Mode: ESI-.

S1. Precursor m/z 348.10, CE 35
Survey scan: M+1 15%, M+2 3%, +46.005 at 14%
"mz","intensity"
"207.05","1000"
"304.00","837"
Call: Best ion formula, uncertain: C16H18N3O4S-. This scan alone may not settle the call. RT = 1637 s

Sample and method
Listed for the study as a whole: Jatropha curcas, blank sample
Acquired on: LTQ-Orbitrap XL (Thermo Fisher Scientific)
Sample: organism: Jatropha curcas; dev stage: stage 4; isolate: KDRI2022_SE15_JC0004
Project: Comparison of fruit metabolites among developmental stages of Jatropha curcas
